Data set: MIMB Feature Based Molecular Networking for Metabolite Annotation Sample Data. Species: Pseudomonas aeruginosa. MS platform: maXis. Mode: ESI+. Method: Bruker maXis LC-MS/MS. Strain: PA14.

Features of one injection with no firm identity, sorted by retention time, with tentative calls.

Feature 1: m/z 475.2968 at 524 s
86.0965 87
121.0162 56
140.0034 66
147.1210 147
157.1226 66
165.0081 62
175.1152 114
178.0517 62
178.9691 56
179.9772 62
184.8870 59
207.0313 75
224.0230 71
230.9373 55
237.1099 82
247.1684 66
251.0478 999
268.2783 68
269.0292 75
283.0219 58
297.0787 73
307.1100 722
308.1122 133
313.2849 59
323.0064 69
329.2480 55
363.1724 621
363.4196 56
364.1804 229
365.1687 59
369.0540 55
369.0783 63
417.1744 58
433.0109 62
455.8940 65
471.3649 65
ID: Ion C28H44O4P+, likely [M+H]+ of C28H43O4P; structure open. Likely class: Organic phosphoric acids and derivatives.
Assigned peaks: 307.1100 C16H20O4P+; 363.1724 C20H28O4P+; 364.1804 C20H29O4P+•
Ranked candidates for C28H43O4P [M+H]+: CC(C)(C)CC(C)(C)c1ccc(OP(=O)(O)Oc2ccc(C(C)(C)CC(C)(C)C)cc2)cc1 (0.31); bis(4-tert-butylphenyl) 2-ethylhexyl phosphate, CCCCC(CC)COP(=O)(Oc1ccc(C(C)(C)C)cc1)Oc1ccc(C(C)(C)C)cc1 (0.17); bis(2,4-ditert-butylphenyl) hydrogen phosphate, CC(C)(C)c1ccc(OP(=O)(O)Oc2ccc(C(C)(C)C)cc2C(C)(C)C)c(C(C)(C)C)c1 (0.06); bis(4-octylphenyl) hydrogen phosphate, CCCCCCCCc1ccc(OP(=O)(O)Oc2ccc(CCCCCCCC)cc2)cc1 (0.05); none of these (0.41)

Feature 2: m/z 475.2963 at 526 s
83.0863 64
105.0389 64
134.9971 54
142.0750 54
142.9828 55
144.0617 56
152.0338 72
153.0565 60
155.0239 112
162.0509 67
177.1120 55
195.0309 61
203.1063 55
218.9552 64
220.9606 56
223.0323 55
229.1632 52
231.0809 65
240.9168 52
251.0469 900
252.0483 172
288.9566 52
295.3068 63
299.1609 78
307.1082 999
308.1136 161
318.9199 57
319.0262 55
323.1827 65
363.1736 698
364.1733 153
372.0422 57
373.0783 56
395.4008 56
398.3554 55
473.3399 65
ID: Ion C28H44O4P+, likely [M+H]+ of C28H43O4P; structure open. A better scan would help confirm this.
Assigned peaks: 83.0863 C6H11+; 231.0809 C17H11O+; 251.0469 C12H12O4P+; 307.1082 C16H20O4P+; 363.1736 C20H28O4P+
Ranked candidates for C28H43O4P [M+H]+: CC(C)(C)CC(C)(C)c1ccc(OP(=O)(O)Oc2ccc(C(C)(C)CC(C)(C)C)cc2)cc1 (0.22); bis(4-tert-butylphenyl) 2-ethylhexyl phosphate, CCCCC(CC)COP(=O)(Oc1ccc(C(C)(C)C)cc1)Oc1ccc(C(C)(C)C)cc1 (0.12); bis(2,4-ditert-butylphenyl) hydrogen phosphate, CC(C)(C)c1ccc(OP(=O)(O)Oc2ccc(C(C)(C)C)cc2C(C)(C)C)c(C(C)(C)C)c1 (0.04); bis(4-octylphenyl) hydrogen phosphate, CCCCCCCCc1ccc(OP(=O)(O)Oc2ccc(CCCCCCCC)cc2)cc1 (0.03); none of these (0.59)

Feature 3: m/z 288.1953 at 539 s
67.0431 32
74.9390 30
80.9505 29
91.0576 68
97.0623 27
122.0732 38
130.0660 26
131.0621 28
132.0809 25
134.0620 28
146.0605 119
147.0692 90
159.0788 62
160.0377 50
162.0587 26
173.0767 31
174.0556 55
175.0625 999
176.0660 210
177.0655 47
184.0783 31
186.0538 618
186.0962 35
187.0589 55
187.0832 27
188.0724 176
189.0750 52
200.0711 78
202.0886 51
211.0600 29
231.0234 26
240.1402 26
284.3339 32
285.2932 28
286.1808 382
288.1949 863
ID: The ion is C18H26NO2+. A better scan would help confirm this.

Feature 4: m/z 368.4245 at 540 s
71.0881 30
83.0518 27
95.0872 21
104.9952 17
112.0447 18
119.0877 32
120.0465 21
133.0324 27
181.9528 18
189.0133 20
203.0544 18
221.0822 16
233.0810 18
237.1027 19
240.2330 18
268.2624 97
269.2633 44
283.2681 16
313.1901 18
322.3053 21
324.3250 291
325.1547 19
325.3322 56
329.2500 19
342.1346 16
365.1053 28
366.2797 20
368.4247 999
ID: Best ion formula, uncertain: C25H54N+.

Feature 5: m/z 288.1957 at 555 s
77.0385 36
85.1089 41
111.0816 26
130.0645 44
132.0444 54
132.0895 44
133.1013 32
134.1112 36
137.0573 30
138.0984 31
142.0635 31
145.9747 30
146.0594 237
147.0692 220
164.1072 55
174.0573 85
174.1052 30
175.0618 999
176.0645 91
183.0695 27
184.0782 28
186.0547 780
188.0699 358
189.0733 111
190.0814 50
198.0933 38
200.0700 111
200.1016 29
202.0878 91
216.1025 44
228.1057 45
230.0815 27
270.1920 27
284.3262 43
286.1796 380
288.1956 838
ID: The ion is C18H26NO2+.

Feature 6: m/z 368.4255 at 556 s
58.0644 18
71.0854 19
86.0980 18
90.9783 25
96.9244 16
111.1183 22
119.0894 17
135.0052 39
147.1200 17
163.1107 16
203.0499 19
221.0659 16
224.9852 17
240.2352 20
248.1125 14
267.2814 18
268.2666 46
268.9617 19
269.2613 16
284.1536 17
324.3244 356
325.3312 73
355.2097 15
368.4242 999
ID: By mass alone: 71.0854 C5H11+, 58.0644 C3H8N+.

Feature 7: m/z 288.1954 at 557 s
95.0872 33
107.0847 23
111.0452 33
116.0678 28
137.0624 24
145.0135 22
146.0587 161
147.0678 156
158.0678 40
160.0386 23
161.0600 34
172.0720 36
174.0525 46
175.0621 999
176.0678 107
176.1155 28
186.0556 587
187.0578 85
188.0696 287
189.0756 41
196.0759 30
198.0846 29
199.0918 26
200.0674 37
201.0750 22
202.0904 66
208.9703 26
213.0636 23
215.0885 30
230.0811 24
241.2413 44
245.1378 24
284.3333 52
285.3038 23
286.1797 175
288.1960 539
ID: The ion is C18H26NO2+. Likely class: Quinolines and derivatives. A better scan would help confirm this.
Assigned peaks: 147.0678 C9H9NO+•; 175.0621 C10H9NO2+•; 188.0696 C11H10NO2+; 288.1960 C18H26NO2+ precursor

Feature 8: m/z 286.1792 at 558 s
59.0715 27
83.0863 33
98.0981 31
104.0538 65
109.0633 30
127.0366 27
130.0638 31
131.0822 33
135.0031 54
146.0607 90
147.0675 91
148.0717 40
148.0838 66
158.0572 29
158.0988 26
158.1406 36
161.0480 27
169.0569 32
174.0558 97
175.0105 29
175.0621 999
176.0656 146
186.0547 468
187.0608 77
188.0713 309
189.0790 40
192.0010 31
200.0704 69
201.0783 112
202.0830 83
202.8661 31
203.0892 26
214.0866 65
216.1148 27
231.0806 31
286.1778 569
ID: Ranked ion formulas (unconfirmed): C18H24NO2+ 0.78. The first would be C18H23NO2 as [M+H]+. Under C18H24NO2+: main product ions: 214.0866 C13H12NO2+, 200.0704 C12H10NO2+, 188.0713 C11H10NO2+, 186.0547 C11H8NO2+, 174.0558 C10H8NO2+, 146.0607 C9H8NO+.

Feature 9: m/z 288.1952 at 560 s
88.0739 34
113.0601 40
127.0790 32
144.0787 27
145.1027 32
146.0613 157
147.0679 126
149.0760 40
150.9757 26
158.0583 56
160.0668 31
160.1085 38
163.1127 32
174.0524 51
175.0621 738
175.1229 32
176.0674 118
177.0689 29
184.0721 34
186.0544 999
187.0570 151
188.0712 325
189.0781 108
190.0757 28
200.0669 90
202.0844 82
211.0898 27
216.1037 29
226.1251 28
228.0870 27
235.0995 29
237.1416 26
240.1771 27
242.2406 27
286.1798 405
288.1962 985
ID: The ion is C18H26NO2+. A better scan would help confirm this.

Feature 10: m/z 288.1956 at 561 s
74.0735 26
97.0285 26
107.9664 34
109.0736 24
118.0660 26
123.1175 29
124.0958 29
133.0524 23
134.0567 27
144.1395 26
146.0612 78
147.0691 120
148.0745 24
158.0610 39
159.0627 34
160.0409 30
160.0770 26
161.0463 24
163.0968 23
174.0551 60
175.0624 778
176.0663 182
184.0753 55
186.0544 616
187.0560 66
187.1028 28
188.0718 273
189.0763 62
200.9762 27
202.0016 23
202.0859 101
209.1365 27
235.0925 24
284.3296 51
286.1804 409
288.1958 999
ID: The ion is C18H26NO2+.

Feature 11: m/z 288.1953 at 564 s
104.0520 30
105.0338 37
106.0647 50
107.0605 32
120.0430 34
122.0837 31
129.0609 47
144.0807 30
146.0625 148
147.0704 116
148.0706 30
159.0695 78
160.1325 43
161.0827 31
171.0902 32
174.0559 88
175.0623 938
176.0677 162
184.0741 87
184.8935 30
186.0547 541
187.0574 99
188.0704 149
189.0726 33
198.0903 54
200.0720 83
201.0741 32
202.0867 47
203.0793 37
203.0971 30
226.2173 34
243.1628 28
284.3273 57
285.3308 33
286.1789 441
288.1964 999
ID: The ion is C18H26NO2+.

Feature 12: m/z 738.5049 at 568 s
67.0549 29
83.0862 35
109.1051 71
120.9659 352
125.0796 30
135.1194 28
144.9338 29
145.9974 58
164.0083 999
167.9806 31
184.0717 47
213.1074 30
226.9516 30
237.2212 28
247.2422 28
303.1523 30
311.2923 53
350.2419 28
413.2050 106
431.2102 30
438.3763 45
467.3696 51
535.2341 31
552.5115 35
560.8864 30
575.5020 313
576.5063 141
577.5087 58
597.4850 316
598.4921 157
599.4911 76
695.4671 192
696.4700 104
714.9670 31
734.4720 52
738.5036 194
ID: Likely the lipid PE 34:2 (C39H74NO8P, [M+Na]+). This ion alone may not settle the call.
Assigned peaks: 145.9974 C2H6NNaO3P+; 164.0083 C2H8NNaO4P+; 467.3696 C26H52NaO5+; 597.4850 C37H66NaO4+; 598.4921 C33H70NNaO4P+; 695.4671 C37H69NaO8P+ (C2H5N lost); 738.5036 C39H74NNaO8P+ precursor

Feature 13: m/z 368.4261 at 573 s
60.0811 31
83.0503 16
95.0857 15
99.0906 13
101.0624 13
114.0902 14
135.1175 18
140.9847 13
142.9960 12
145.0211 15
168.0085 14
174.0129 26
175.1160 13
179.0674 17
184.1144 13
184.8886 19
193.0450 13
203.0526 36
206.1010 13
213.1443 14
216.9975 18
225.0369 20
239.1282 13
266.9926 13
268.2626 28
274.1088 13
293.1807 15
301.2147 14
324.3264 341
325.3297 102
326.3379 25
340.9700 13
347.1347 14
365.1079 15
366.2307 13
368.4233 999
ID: By mass alone: 135.1175 C10H15+, 60.0811 C3H10N+.

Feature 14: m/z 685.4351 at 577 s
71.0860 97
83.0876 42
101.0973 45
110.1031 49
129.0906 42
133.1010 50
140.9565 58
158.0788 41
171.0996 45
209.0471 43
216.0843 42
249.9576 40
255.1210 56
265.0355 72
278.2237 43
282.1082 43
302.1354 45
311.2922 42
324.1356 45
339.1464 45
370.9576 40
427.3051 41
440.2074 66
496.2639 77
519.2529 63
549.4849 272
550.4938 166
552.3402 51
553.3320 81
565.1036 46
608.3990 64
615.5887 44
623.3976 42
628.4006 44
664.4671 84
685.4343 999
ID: By mass alone: 133.1010 C10H13+, 71.0860 C5H11+.

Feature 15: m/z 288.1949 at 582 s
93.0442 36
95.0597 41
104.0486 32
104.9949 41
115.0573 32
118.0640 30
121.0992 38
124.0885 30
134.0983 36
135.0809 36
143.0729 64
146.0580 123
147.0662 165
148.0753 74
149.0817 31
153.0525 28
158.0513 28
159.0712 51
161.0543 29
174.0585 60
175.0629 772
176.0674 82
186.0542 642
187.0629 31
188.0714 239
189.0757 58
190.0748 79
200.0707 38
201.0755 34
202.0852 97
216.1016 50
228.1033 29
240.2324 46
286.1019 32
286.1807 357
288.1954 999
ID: The ion is C18H26NO2+.
